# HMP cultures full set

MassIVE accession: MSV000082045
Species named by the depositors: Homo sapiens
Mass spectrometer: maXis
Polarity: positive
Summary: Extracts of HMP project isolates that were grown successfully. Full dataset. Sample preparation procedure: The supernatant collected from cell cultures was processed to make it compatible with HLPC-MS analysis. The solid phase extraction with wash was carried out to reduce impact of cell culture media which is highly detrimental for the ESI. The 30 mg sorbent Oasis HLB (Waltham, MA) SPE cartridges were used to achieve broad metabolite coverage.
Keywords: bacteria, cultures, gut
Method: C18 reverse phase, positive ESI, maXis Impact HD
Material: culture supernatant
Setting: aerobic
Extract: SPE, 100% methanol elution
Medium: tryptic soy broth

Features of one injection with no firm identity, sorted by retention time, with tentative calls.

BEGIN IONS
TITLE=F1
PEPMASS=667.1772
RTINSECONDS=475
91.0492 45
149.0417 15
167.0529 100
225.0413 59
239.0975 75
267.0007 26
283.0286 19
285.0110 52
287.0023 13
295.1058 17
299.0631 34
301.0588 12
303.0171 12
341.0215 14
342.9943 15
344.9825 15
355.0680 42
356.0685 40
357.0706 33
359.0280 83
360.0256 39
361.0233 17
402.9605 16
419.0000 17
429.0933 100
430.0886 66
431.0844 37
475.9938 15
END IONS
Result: Reads as siloxane background ion. Confidence 0.95.

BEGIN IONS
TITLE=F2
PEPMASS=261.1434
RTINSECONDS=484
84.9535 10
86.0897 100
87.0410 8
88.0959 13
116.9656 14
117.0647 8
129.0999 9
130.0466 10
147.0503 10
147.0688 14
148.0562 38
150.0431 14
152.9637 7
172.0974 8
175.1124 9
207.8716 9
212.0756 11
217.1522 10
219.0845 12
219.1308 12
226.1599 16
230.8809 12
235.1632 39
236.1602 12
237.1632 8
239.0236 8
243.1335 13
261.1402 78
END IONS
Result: Neutral losses: H2O to 243.1335, CO2 to 217.1522. By mass alone: 117.0647 C4H9N2O2+. Formula: undetermined. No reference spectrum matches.

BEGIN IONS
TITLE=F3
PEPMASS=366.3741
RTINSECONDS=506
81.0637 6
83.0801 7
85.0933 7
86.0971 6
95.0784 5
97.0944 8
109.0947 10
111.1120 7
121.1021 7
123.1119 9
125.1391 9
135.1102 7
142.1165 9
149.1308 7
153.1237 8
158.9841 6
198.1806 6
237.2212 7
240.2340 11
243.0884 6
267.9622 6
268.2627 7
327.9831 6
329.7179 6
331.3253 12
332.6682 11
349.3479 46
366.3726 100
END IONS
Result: Tentative composition C24H48NO+.

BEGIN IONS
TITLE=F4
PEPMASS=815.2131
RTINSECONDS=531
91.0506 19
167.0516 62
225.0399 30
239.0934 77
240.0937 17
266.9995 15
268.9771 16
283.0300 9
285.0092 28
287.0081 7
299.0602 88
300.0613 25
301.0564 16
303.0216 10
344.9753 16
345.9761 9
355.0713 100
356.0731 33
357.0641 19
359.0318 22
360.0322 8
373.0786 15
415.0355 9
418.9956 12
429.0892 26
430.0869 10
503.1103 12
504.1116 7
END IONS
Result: Reads as siloxane background ion. Confidence 0.95.

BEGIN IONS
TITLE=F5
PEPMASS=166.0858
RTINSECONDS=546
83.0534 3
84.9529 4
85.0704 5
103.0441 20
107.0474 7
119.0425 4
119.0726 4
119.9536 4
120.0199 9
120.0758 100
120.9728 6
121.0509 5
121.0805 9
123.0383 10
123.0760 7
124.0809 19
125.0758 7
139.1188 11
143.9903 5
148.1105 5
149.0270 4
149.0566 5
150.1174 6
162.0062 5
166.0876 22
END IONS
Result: The ion is C9H12NO2+. Much of the strong signal is not assigned to this ion.

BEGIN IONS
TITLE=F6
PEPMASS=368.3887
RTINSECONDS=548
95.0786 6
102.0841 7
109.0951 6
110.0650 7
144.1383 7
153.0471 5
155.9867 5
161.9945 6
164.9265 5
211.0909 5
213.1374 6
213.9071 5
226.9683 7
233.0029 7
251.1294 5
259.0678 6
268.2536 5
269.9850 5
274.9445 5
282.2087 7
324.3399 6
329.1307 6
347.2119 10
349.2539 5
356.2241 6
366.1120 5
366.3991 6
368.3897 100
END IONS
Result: Tentative composition C24H50NO+.

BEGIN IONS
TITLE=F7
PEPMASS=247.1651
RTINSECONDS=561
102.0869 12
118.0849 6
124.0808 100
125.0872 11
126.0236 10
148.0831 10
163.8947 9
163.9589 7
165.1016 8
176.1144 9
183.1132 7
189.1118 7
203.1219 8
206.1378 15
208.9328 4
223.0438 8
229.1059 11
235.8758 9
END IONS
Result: Tentative composition C12H19N6+. A better scan would help confirm this. Much of the strong signal is not assigned to this ion.

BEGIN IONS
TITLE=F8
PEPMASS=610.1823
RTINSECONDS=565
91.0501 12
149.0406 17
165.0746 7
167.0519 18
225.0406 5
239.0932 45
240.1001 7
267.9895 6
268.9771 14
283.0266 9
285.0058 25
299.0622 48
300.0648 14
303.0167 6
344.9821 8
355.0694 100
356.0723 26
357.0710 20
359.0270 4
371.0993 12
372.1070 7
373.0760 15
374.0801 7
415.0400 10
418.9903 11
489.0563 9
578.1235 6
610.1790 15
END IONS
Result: Reads as siloxane background ion. Confidence 0.95.

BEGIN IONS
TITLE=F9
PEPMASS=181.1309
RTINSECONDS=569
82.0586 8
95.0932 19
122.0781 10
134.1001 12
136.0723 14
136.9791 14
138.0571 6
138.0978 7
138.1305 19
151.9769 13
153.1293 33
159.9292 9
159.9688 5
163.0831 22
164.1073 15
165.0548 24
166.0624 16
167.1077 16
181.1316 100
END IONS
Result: Neutral losses: C2H7N to 136.0723. Formula: undetermined. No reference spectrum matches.

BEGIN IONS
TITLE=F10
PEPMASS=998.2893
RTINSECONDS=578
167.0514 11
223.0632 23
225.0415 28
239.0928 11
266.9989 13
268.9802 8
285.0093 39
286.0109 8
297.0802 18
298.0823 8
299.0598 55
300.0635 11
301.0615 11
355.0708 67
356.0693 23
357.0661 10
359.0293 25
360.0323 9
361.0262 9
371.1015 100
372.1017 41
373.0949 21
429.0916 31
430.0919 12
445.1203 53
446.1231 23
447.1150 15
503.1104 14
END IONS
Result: Reads as siloxane background ion. Confidence 0.95.

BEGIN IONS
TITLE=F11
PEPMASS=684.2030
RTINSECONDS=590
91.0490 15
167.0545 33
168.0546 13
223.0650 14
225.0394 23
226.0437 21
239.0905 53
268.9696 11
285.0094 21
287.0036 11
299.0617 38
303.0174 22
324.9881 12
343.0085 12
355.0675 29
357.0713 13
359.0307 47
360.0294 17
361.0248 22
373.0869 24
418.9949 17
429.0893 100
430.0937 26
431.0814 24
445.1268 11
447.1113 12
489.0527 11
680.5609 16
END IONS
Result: Reads as siloxane background ion. A better scan would help confirm this. Confidence 0.93.

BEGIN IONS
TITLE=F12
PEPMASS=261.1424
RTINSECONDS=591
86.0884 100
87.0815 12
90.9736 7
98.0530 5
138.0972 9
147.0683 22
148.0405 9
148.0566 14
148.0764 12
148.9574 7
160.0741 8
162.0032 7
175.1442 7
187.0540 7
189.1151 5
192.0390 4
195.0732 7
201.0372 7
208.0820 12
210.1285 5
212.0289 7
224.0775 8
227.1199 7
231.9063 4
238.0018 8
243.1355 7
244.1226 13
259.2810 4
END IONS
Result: Tentative composition C11H21N2O5+. This spectrum alone may not be enough to confirm it. Much of the strong signal is not assigned to this ion.
